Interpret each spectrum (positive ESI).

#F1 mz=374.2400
70.0291 59 C3H4NO+
70.0655 438 C4H8N+
72.0811 166 C4H10N+
84.0446 169 C4H6NO+
84.0810 999 C5H10N+
85.0286 133 C4H5O2+
86.0966 466 C5H12N+
97.0286 66 C5H5O2+
101.0709 62 C4H9N2O+
102.0548 100 C4H8NO2+
110.0713 104 C5H8N3+
116.0706 165 C5H10NO2+
118.0863 72 C5H12NO2+
126.0552 102 C6H8NO2+
128.0704 167 C6H10NO2+
129.1022 493 C6H13N2O+
130.0501 120 C5H8NO3+
130.0863 613 C6H12NO2+
133.0612 76 C4H9N2O3+
145.0495 58 C6H9O4+
147.0771 95 C5H11N2O3+
147.1129 668 C6H15N2O2+
156.0777 64 C6H10N3O2+
173.1289 82 C8H17N2O2+
175.1192 83 C6H15N4O2+
183.1130 90 C9H15N2O2+
187.1076 86 C8H15N2O3+
200.1397 127 C9H18N3O2+
201.1235 316 C9H17N2O3+
203.1029 60 C8H15N2O4+
212.0905 142
242.1141 186 C10H16N3O4+
246.1133 103
260.1968 177 C12H26N3O3+
357.2140 65 C16H29N4O5+ (loss of NH3)
374.2384 151 C16H32N5O5+ (precursor)
Tentatively asparagylleucyllysine, CC(C)CC(NC(=O)C(N)CC(N)=O)C(=O)NC(CCCCN)C(=O)O or a related isomer (C16H31N5O5, [M+H]+). Likely class: Polypeptides. (p = 0.51). RT 0.4 min.
Structure candidates for C16H31N5O5 [M+H]+, most likely first: asparagylleucyllysine, CC(C)CC(NC(=O)C(N)CC(N)=O)C(=O)NC(CCCCN)C(=O)O: 20%; asparagylisoleucyllysine, CCC(C)C(NC(=O)C(N)CC(N)=O)C(=O)NC(CCCCN)C(=O)O: 7%; something else: 73%

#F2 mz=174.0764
55.9349 104
60.0449 105 C2H6NO+
60.0561 186
70.0655 317 C4H8N+
72.0811 325 C4H10N+
72.9374 48
82.0653 147 C5H8N+ (loss of C2H4O4)
84.0445 94 C4H6NO+ (loss of C3H6O3)
84.0809 149 C5H10N+ (loss of C2H2O4)
85.0286 50 C4H5O2+ (loss of C3H7NO2)
86.0602 72 C4H8NO+ (loss of C3H4O3)
86.0965 105 C5H12N+ (loss of C2O4)
88.9685 65
90.9478 48
105.9348 141
110.0964 57
113.1074 131
113.9638 76
114.0550 101 C5H8NO2+ (loss of C2H4O2)
114.0914 299
115.0866 71
116.0707 213 C5H10NO2+ (loss of C2H2O2)
118.0863 86 C5H12NO2+ (loss of C2O2)
123.9454 136
128.0706 999 C6H10NO2+ (loss of CH2O2)
128.1070 295
128.9507 362
129.0741 87
129.1022 143
130.0863 80 C6H12NO2+ (loss of CO2)
130.0974 73
146.9613 242
156.0655 228 C7H10NO3+ (loss of H2O)
156.1135 165
158.0925 78
174.0762 330 C7H12NO4+ (precursor)
Ion C7H12NO4+, likely [M+H]+ of C7H11NO4; structure open. Likely class: Carboxylic acids and derivatives. (p = 0.81). RT 0.4 min.

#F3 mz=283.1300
70.0655 171 C4H8N+
72.0811 40 C4H10N+
84.0446 30
84.0810 357 C5H10N+
86.0966 32
87.0440 25
95.0603 21
96.0447 20
97.0283 22
110.0714 82
114.0550 21
116.0705 52 C5H10NO2+
126.0550 21
128.0709 22
129.1021 22
130.0863 143 C6H12NO2+
133.0320 24
136.0618 66
136.0758 62 C8H10NO+
150.0776 42
152.0568 999
154.0501 27
156.0768 31
178.0978 56
213.1234 25
220.0945 28
238.1190 124
238.1542 20
246.0793 32
283.1325 85
Ion formula probably C13H19N2O5+. (p = 0.68). RT 0.4 min.
Structure candidates for C13H18N2O5 [M+H]+, most likely first: 2-amino-6-[(2,3-dihydroxybenzoyl)amino]hexanoic acid, NC(CCCCNC(=O)c1cccc(O)c1O)C(=O)O: 34%; 6-amino-2-[(2,3-dihydroxybenzoyl)amino]hexanoic acid, NCCCCC(NC(=O)c1cccc(O)c1O)C(=O)O: 18%; something else: 48%

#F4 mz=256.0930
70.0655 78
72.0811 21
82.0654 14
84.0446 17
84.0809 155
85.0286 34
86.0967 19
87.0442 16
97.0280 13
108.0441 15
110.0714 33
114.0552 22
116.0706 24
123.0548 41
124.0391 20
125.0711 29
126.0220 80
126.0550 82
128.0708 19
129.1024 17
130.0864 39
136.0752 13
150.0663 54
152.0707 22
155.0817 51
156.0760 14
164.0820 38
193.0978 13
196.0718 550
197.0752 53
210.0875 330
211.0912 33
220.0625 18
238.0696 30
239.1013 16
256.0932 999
Tentative formulas, best first: C10H14N3O5+ (score 0.86, explains 89%). If right, neutral C10H13N3O5, [M+H]+. Under C10H14N3O5+: assigned ions: 210.0875 C9H12N3O3+, 196.0718 C8H10N3O3+, 164.0820 C8H10N3O+, 155.0817 C7H11N2O2+, 150.0663 C7H8N3O+, 130.0864 C6H12NO2+, 126.0550 C6H8NO2+, 125.0711 C6H9N2O+, 123.0548 C6H7N2O+, 116.0706 C5H10NO2+, 114.0552 C5H8NO2+, 110.0714 C5H8N3+, 85.0286 C4H5O2+, 84.0809 C5H10N+, 70.0655 C4H8N+. Losses from the precursor: CH2O2 to 210.0875, C2H4O2 to 196.0718. RT 0.4 min.

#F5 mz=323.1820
58.0656 81 C3H8N+
60.0561 999
70.0655 28
72.0811 32
84.0809 72 C5H10N+
86.0966 25
101.1072 21
127.0391 21
127.0866 403 C6H11N2O+
128.0902 25
130.0863 20
150.0551 23
176.0705 31
219.0766 37
238.1550 56 C12H20N3O2+ (loss of C2H3N3O)
264.1340 198 C13H18N3O3+ (loss of CH5N3)
265.1367 33
Ion formula probably C14H23N6O3+. (p = 0.58). RT 0.4 min.

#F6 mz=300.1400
60.0814 198 C3H10N+
70.0655 515 C4H8N+
72.0811 305 C4H10N+
84.0446 119 C4H6NO+
84.0810 624 C5H10N+
85.0286 593 C4H5O2+
86.0966 184 C5H12N+
95.0492 125
110.0714 290
112.0867 91
115.0866 77
116.0707 223 C5H10NO2+
121.0648 775
122.0701 118
128.1069 90 C7H14NO+
129.1024 141
130.0865 180 C6H12NO2+
136.0393 72
136.0618 99
137.0457 96
139.0389 213 C7H7O3+
144.1022 80 C7H14NO2+
147.1131 68
150.0915 436
152.0712 104
156.0768 101
157.0497 775
168.0771 97
175.1192 112
213.1597 102
241.0703 90
254.1522 110
282.1327 615
283.1347 154
284.2323 98
300.1415 999 C15H20F2NO3+ (precursor)
Ion C15H20F2NO3+, likely [M+H]+ of C15H19F2NO3; structure open. (p = 0.74). RT 0.4 min.
Structure candidates for C15H19F2NO3 [M+H]+, most likely first: O=C(CN1CCCCC1CO)c1ccc(OC(F)F)cc1: 43%; something else: 57%

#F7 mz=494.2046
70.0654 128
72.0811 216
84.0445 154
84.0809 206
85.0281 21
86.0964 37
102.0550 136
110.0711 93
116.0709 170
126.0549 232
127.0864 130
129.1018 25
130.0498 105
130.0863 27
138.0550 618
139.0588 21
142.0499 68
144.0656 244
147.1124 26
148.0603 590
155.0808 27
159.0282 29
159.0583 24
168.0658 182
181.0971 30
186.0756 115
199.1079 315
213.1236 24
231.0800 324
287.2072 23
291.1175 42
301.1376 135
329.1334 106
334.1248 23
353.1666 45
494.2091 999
Small ions: 144.0656 C6H10NO3+, 142.0499 C6H8NO3+, 130.0498 C5H8NO3+, 116.0709 C5H10NO2+, 102.0550 C4H8NO2+, 86.0964 C5H12N+, 84.0809 C5H10N+, 84.0445 C4H6NO+, 72.0811 C4H10N+, 70.0654 C4H8N+. Possible markers: 84.0809 (lysine or pipecolate immonium), 84.0445 (glutamate or glutamine fragment), 70.0654 (proline immonium). RT 0.4 min.

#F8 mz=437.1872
70.0654 277 C4H8N+
72.0811 489 C4H10N+
73.0844 62
84.0809 171 C5H10N+
110.0965 95 C7H12N+
112.0395 123 C5H6NO2+
112.1120 132 C7H14N+
127.0865 404 C6H11N2O+
128.0900 57
129.1386 68 C7H17N2+
138.0548 55 C7H8NO2+
151.0867 63 C8H11N2O+
159.0586 56
169.0972 999 C8H13N2O2+
170.1010 183
171.1024 65
183.1122 102 C9H15N2O2+
198.1602 68 C10H20N3O+
201.0691 300
202.0729 83
203.0643 237
237.0522 98 C10H9N2O5+
240.1699 87 C12H22N3O2+
257.1959 93 C12H25N4O2+
268.0941 77
272.1429 69 C8H22N3O7+
274.1396 60 C11H20N3O5+
306.1108 61 C14H16N3O5+
308.1260 127 C14H18N3O5+
325.1529 283 C14H21N4O5+
326.1553 70
376.1642 91
394.1750 124
418.1771 212
419.1643 84
437.1887 847 C16H29N4O10+ (precursor)
Ion C16H29N4O10+, likely [M+H]+ of C16H28N4O10; structure open. A better scan would help confirm this. (p = 0.82). RT 0.4 min.

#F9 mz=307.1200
56.0499 40
70.0655 81 C4H8N+
72.0811 66 C4H10N+
74.0602 25
84.0444 33
84.0809 260 C5H10N+
85.0285 82 C4H5O2+
85.0842 25
86.0965 59 C5H12N+
97.0284 27
99.0441 25
102.0549 22
104.0528 81 C4H10NS+
110.0713 48 C5H8N3+
116.0704 45 C5H10NO2+
122.0267 56 C3H8NO2S+
122.0713 421 C6H8N3+
123.0745 22
127.0393 72
129.1022 132 C6H13N2O+
130.0864 140 C6H12NO2+
132.0833 25
136.0617 30
144.0478 351 C6H10NOS+
145.0501 28
147.1129 87 C6H15N2O2+
152.0572 36
164.0819 999 C8H10N3O+
165.0859 94
169.0497 45 C9H5N4+
173.1286 39
177.0656 20
180.0634 24
288.1375 54
307.1245 40 C14H19N4O2S+ (precursor)
Ion C14H19N4O2S+, likely [M]+ of C14H19N4O2S; structure open. (p = 0.85). RT 0.4 min.
Structure candidates for C14H19N4O2S [M]+, most likely first: CC(=O)Nc1nc(C)ncc1C[n+]1csc(CCO)c1C (in silico): 16%; CC(=O)OCCc1sc[n+](Cc2cnc(C)nc2N)c1C: 8%; CC(=O)Nc1ccc(C[n+]2csc(CCO)c2C)c(N)n1: 5%; something else: 71%

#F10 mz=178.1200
55.9349 15
58.0656 205 C3H8N+
59.0734 17
61.0111 19
70.0654 399 C4H8N+
84.0809 318 C5H10N+ (loss of C6H6O)
86.0965 561 C5H12N+ (loss of C6H4O)
87.0264 34
88.0215 28
91.0542 123 C7H7+ (loss of C4H9NO)
101.1073 24
102.0551 50
110.0713 16
119.0492 454 C8H7O+ (loss of C3H9N)
120.0527 37
128.9507 68
129.1021 126
130.0863 222
130.9816 18
132.0841 157
133.0317 565
134.0350 26
135.9452 24
136.9310 15
146.9613 35
147.1127 121
153.9556 20
154.9417 22
155.9746 25
160.0758 371
161.0795 46
172.9529 77
178.1226 999 C11H16NO+ (precursor)
Ion C11H16NO+, likely [M+H]+ of C11H15NO; structure open. (p = 0.87). RT 0.4 min.

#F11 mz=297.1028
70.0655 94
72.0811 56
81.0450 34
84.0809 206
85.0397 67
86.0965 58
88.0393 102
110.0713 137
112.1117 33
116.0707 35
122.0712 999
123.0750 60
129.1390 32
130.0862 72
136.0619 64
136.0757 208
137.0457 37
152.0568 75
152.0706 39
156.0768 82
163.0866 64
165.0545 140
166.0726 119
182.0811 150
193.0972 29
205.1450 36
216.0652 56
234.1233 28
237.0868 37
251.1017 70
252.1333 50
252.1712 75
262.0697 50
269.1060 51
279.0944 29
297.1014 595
Small ions: 88.0393 C3H6NO2+, 86.0965 C5H12N+, 85.0397 C3H5N2O+, 84.0809 C5H10N+, 72.0811 C4H10N+, 70.0655 C4H8N+. Possible markers: 84.0809 (lysine or pipecolate immonium). RT 0.4 min.

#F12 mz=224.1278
58.0656 95 C3H8N+
60.0813 52 C3H10N+
70.0655 75 C4H8N+
72.0811 243 C4H10N+
79.0544 59 C6H7+
82.0652 40 C5H8N+
84.0447 33 C4H6NO+
84.0809 244 C5H10N+
86.0965 98 C5H12N+
91.0543 33 C7H7+
93.0700 140 C7H9+
108.0444 160 C6H6NO+
110.0713 35
121.0649 105 C8H9O+
128.0705 42 C6H10NO2+ (loss of C6H8O)
129.1023 82
130.0863 106 C6H12NO2+ (loss of C6H6O)
136.0392 41 C7H6NO2+ (loss of C5H12O)
147.1129 93
150.0553 33 C8H8NO2+ (loss of C4H10O)
153.0408 45
155.9746 80
160.0394 55
162.0553 120 C9H8NO2+ (loss of C3H10O)
165.0547 234 C9H9O3+ (loss of C3H9N)
166.0486 56 C8H8NO3+ (loss of C4H10)
173.1289 50
177.9563 57
178.0495 83
178.0726 122
179.0809 30
180.1018 59 C10H14NO2+ (loss of C2H4O)
200.9720 74
206.0449 113
207.0766 69
224.1284 999 C12H18NO3+ (precursor)
Ion formula probably C12H18NO3+. (p = 0.55). RT 0.4 min.

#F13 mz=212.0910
70.0654 396 C4H8N+
72.0810 85 C4H10N+
84.0446 162 C4H6NO+
84.0810 885 C5H10N+
86.0965 404
87.0442 590 C4H7O2+
88.0758 132 C4H10NO+
91.0545 200 C7H7+
101.0596 114 C5H9O2+
110.0711 103
110.0964 127 C7H12N+
112.0395 141 C5H6NO2+
119.0492 252 C8H7O+ (loss of C2H7NO3)
120.0805 114 C8H10N+ (loss of C2H4O4)
124.0753 88 C7H10NO+ (loss of C3H4O3)
125.0710 421
126.0550 808 C6H8NO2+ (loss of C4H6O2)
129.1022 350
130.0864 516 C6H12NO2+ (loss of C4H2O2)
133.0317 168
136.0757 994 C8H10NO+ (loss of C2H4O3)
137.0791 90
147.1129 391
152.0701 140 C8H10NO2+ (loss of C2H4O2)
153.0652 140
154.0862 129 C8H12NO2+ (loss of C2H2O2)
166.0851 136 C9H12NO2+ (loss of CH2O2)
167.1176 135
170.0808 96 C8H12NO3+ (loss of C2H2O)
185.1290 157
193.0977 142
194.0449 155
194.0811 134 C10H12NO3+ (loss of H2O)
195.0764 595
195.1128 96
212.0908 999 C10H14NO4+ (precursor)
Ion C10H14NO4+, likely [M+H]+ of C10H13NO4; structure open. (p = 0.90). RT 0.4 min.

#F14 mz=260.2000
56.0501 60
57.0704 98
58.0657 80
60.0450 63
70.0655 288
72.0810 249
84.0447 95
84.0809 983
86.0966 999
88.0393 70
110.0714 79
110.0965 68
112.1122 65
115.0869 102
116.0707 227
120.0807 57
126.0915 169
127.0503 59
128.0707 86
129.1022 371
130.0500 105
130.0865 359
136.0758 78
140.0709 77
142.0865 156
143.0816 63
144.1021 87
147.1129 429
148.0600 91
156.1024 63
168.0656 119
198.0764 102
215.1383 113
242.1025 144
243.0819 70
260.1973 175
Small ions: 120.0807 C8H10N+, 112.1122 C7H14N+, 110.0965 C7H12N+, 86.0966 C5H12N+, 84.0809 C5H10N+, 84.0447 C4H6NO+, 72.0810 C4H10N+, 70.0655 C4H8N+, 60.0450 C2H6NO+, 58.0657 C3H8N+, 57.0704 C4H9+, 56.0501 C3H6N+. Possible markers: 86.0966 (leucine or isoleucine immonium), 84.0809 (lysine or pipecolate immonium), 70.0655 (proline immonium). RT 0.4 min.

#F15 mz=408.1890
70.0655 83 C4H8N+
72.0811 64 C4H10N+
84.0447 144 C4H6NO+
84.0809 187 C5H10N+
85.0283 26
86.0967 125 C5H12N+
101.0709 114 C4H9N2O+
104.0522 24
110.0714 56 C5H8N3+
116.0705 84 C5H10NO2+
120.0808 999 C8H10N+
121.0840 74
128.0706 22
129.1023 69 C6H13N2O+
130.0498 255 C5H8NO3+
130.0863 91 C6H12NO2+
133.0608 66 C4H9N2O3+
136.0757 29
138.0551 21
147.0764 578 C5H11N2O3+
147.1128 78 C6H15N2O2+
148.0795 25
175.0863 27
185.0550 23
199.0709 25
217.0974 152 C12H13N2O2+
226.0821 22
227.0664 66 C9H11N2O5+
244.0924 95 C9H14N3O5+
245.0926 66 C13H13N2O3+
261.1188 109 C9H17N4O5+
262.1187 169 C13H16N3O3+
346.1385 32
374.1360 32
390.1383 25
391.1615 59 C18H23N4O6+ (loss of NH3)
Likely Phe-Asn-Gln, NC(=O)CCC(NC(=O)C(CC(N)=O)NC(=O)C(N)Cc1ccccc1)C(=O)O or a close isomer (C18H25N5O6, [M+H]+). Likely class: Polypeptides. (p = 0.76). RT 0.5 min.
Structure candidates for C18H25N5O6 [M+H]+, most likely first: Phe-Asn-Gln, NC(=O)CCC(NC(=O)C(CC(N)=O)NC(=O)C(N)Cc1ccccc1)C(=O)O: 76%; something else: 24%

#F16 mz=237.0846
55.9350 16
58.0656 101 C3H8N+
60.0447 26 C2H6NO+
70.0654 139 C4H8N+
72.0811 152 C4H10N+
84.0444 32 C4H6NO+
84.0810 187 C5H10N+
86.0965 106 C5H12N+
87.0440 27 C4H7O2+
95.0601 34 C5H7N2+
101.1071 39 C5H13N2+
110.0712 35
116.0704 62 C5H10NO2+
123.0553 282 C6H7N2O+
129.1018 48 C6H13N2O+
130.0861 59 C6H12NO2+
137.0690 15 C5H10N2NaO+
140.0318 236 C4H7NNaO3+ (loss of C5H7NO)
141.0653 28 C6H9N2O2+ (loss of C3H5NaO2)
146.0601 82 C9H8NO+ (loss of H6NNaO3)
147.1126 39
149.0589 25 C9H9O2+ (loss of H5N2NaO2)
150.0548 34 C8H8NO2+ (loss of CH6NNaO2)
152.0564 29
165.1396 51
176.0714 50
176.1433 29
183.9118 26
192.0653 154
192.0876 186
192.1506 45
195.1129 25
213.9227 78
220.0607 53
220.0988 47
237.0845 999 C9H14N2NaO4+ (precursor)
Ion formula probably C9H14N2NaO4+. (p = 0.74). RT 0.5 min.

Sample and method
Source: Mus musculus
Instrument: Q Exactive
Study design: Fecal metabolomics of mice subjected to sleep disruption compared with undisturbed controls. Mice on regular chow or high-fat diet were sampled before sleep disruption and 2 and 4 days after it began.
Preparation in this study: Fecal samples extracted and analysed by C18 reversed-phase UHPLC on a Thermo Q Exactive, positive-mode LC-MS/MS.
Material: feces
Strain: C57BL/6N
Latitude and longitude as deposited: 42.06 N, 87.67 W
Method: C18 RP UHPLC, Q Exactive, positive mode
Treatment: sleep disruption
Time: before sleep disruption
Medium: regular chow diet
Title: ONR MouseStudy
Keywords: Sleep Disruption
